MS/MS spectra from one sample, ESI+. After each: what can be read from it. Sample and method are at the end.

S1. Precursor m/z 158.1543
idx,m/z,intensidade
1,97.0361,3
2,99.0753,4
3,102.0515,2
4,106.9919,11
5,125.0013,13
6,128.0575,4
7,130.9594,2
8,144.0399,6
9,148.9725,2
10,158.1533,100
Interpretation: Tentative composition C9H20NO+. A better scan would help confirm this. RT = 200 s

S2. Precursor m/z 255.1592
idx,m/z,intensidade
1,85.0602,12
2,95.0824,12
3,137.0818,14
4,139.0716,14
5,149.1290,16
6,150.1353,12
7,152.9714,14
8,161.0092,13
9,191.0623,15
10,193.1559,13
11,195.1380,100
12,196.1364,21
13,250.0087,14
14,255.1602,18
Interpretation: Tentative composition C14H23O4+. Some main peaks are unassigned, so the spectrum may be mixed. RT = 201 s

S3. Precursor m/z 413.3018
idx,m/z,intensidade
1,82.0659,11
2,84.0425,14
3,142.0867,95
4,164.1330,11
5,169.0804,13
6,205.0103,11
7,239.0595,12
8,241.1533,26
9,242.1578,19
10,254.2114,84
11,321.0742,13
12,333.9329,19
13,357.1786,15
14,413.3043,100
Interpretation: By mass alone: 142.0867 C7H12NO2+, 82.0659 C5H8N+. Tentative formulas, best first: C22H41N2O5+ (score 0.08, explains 37%). RT = 203 s

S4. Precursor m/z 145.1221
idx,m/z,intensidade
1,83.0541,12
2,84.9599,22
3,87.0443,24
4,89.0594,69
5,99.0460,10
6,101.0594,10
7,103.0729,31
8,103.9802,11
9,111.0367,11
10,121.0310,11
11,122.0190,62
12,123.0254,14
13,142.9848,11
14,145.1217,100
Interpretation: Ion C8H17O2+, likely [M+H]+ of C8H16O2; structure open. RT = 207 s

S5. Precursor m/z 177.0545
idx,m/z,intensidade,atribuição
1,117.0493,7,
2,121.0180,6,
3,131.0120,13,
4,135.0117,4,
5,146.0494,10,
6,149.0235,100,C8H5O3+
7,149.9913,4,
8,150.0275,4,
9,167.0291,10,
Interpretation: Ion C10H9O3+, likely [M+H]+ of C10H8O3; structure open. RT = 211 s

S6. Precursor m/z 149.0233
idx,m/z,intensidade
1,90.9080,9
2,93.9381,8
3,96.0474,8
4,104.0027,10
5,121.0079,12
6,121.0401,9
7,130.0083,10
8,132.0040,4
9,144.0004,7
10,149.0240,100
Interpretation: Tentative composition C8H5O3+. A better scan would help confirm this. RT = 211 s

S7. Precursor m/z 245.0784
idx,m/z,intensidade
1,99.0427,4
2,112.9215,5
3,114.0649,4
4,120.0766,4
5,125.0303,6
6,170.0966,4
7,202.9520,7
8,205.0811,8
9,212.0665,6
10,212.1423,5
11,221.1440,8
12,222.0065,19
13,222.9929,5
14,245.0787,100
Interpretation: By mass alone: 114.0649 C4H8N3O+. RT = 212 s

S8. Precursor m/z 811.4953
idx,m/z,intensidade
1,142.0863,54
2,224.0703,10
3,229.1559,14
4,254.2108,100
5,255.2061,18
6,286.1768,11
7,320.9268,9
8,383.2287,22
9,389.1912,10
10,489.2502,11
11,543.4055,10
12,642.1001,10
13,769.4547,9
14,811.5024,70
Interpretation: Not annotated. RT = 213 s

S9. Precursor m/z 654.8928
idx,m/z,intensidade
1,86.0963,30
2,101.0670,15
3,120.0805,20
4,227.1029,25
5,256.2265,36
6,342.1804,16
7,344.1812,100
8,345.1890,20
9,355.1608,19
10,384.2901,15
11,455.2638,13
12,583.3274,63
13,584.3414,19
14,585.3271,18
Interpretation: By mass alone: 120.0805 C8H10N+, 86.0963 C5H12N+. Possible markers: 120.0805 (phenylalanine immonium), 86.0963 (leucine or isoleucine immonium). RT = 215 s

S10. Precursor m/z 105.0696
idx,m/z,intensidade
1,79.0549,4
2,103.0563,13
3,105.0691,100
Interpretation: The ion is C8H9+. A better scan would help confirm this. RT = 221 s

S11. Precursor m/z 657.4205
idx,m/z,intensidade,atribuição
1,142.0869,23,C7H12NO2+
2,143.0870,5,
3,174.9428,4,
4,229.1546,8,C11H21N2O3+
5,254.2121,100,C15H28NO2+
6,255.2155,14,
7,330.1465,3,
8,374.3670,3,
9,401.2817,10,
10,402.2897,3,
11,429.2762,21,C25H37N2O4+
12,430.2830,5,
13,542.8004,4,
14,657.4229,34,precursor
Interpretation: Tentative composition C36H57N4O7+. RT = 221 s

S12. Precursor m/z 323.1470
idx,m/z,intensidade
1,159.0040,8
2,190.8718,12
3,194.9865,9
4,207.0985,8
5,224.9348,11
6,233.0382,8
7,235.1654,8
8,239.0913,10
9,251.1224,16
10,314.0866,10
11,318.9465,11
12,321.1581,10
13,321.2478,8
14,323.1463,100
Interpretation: Tentative composition C15H24NaO6+. Another ion of the same compound would help confirm this. RT = 221 s

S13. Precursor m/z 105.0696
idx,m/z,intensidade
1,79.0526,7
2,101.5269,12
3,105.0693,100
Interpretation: The ion is C8H9+. A better scan would help confirm this. RT = 222 s

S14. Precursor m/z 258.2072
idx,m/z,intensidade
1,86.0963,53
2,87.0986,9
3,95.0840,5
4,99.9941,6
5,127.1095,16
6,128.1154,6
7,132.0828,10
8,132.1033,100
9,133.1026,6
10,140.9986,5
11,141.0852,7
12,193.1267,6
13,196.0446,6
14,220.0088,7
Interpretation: The ion is C14H28NO3+. A better scan would help confirm this. RT = 224 s

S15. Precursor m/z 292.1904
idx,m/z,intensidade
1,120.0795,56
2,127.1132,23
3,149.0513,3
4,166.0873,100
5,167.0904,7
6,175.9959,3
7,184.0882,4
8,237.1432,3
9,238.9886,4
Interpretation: The ion is C17H26NO3+. A better scan would help confirm this. RT = 227 s

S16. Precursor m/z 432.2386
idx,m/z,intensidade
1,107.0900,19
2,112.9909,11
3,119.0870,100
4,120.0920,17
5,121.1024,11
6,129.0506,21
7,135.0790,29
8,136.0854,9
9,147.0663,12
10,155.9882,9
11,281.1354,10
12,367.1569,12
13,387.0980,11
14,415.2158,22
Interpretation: Tentative composition C24H34NO6+. RT = 236 s

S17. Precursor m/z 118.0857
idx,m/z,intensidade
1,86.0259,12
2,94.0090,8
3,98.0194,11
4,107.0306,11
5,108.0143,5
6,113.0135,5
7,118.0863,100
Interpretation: Tentative composition C5H12NO2+. A better scan would help confirm this. RT = 258 s

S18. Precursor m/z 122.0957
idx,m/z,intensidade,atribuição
1,80.9307,4,
2,103.0520,5,
3,105.0695,100,C8H9+
4,106.0710,9,
5,107.0213,16,
6,119.0256,4,
7,122.0951,38,precursor
Interpretation: The ion is C8H12N+. A better scan would help confirm this. RT = 279 s

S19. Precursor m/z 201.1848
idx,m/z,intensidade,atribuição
1,75.0441,10,C3H7O2+
2,81.0684,6,C6H9+
3,83.0499,12,C5H7O+
4,85.1036,8,
5,89.0593,36,
6,95.0893,7,
7,97.1009,6,C7H13+
8,97.9898,9,
9,103.0741,32,C5H11O2+
10,109.0977,7,
11,117.0948,6,
12,159.9649,6,
13,163.1488,6,
14,201.1844,100,precursor
Interpretation: Ion C12H25O2+, likely [M+H]+ of C12H24O2; structure open. Class: Fatty Acyls. RT = 303 s

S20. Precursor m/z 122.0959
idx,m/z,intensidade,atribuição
1,80.9322,5,
2,97.0293,5,
3,105.0688,100,C8H9+
4,106.0753,6,
5,113.9602,4,
6,114.9856,4,
7,122.0964,14,precursor
Interpretation: The ion is C8H12N+. Class: Benzene and substituted derivatives. A better scan would help confirm this. RT = 320 s

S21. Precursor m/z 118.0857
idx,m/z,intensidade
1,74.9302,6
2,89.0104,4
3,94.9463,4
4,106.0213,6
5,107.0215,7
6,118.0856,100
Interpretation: Tentative composition C5H12NO2+. RT = 322 s

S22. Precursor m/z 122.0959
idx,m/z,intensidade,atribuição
1,105.0696,100,C8H9+
2,106.0864,6,
3,118.5122,6,
4,122.0987,18,
Interpretation: The ion is C8H12N+. RT = 327 s

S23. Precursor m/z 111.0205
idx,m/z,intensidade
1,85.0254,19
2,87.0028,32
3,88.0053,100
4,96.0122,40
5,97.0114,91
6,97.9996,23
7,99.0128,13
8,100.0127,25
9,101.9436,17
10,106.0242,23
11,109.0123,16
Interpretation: Ion C2H8O3P+, likely [M+H]+ of C2H7O3P; structure open. Some main peaks are unassigned, so the spectrum may be mixed. RT = 334 s

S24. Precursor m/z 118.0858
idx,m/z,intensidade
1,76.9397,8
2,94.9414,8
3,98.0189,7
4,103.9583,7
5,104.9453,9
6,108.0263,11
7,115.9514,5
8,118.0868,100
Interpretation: Tentative composition C5H12NO2+. RT = 358 s

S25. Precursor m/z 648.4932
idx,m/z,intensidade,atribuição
1,85.1002,5,C6H13+
2,229.2144,4,
3,254.2485,8,C16H32NO+
4,266.2813,4,
5,279.2716,13,
6,285.2427,100,C17H33O3+
7,286.2444,18,
8,313.2362,3,
9,364.2608,30,C18H39NO4P+
10,365.2028,4,
11,499.9473,3,
12,507.4778,18,C33H63O3+
13,507.5356,4,
14,508.4821,11,
Interpretation: Ion C35H71NO7P+, likely [M+H]+ of C35H70NO7P; structure open. RT = 391 s

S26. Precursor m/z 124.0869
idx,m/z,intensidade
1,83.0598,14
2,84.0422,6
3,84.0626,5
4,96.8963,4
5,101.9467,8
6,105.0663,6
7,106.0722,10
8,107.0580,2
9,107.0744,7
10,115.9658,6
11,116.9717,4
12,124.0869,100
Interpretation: The ion is C6H10N3+. RT = 433 s

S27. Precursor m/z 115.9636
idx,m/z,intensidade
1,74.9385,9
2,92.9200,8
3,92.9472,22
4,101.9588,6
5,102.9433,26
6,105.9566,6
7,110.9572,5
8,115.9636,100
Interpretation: Reads as inorganic or metal-containing ion. A better scan would help confirm this. RT = 440 s

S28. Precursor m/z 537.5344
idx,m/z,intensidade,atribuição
1,177.1107,4,
2,281.2932,34,C18H37N2+
3,282.2376,4,
4,282.2803,100,C18H36NO+
5,283.2818,28,
6,299.3063,75,C18H39N2O+
7,300.3069,9,
8,537.5361,53,precursor
Interpretation: [M+H]+ of C34H68N2O2; a weak lead is N-[2-(hexadecanoylamino)ethyl]hexadecanamide, CCCCCCCCCCCCCCCC(=O)NCCNC(=O)CCCCCCCCCCCCCCC or something close to it. RT = 449 s.
Possible structures for C34H68N2O2 [M+H]+ (probability): N-[2-(hexadecanoylamino)ethyl]hexadecanamide, CCCCCCCCCCCCCCCC(=O)NCCNC(=O)CCCCCCCCCCCCCCC 66% | something else 34%

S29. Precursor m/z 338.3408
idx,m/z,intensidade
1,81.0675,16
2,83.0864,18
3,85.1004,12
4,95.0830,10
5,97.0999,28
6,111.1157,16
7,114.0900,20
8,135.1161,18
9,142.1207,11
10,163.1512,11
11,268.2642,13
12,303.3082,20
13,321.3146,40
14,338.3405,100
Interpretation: Ion C22H44NO+, likely [M+H]+ of C22H43NO; structure open. RT = 463 s

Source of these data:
Organism listed for the study: Homo sapiens
Mass spectrometer: maXis
Preparation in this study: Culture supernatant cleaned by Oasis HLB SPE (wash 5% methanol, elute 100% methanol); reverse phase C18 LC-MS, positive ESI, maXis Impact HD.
Medium: tryptic soy broth
Setting: anaerobic
Method: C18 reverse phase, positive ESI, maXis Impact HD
Material: culture supernatant
Extract: SPE, 100% methanol elution
Strain: Fusobacterium nucleatum subsp. animalis F0419
Study: HMP cultures full set
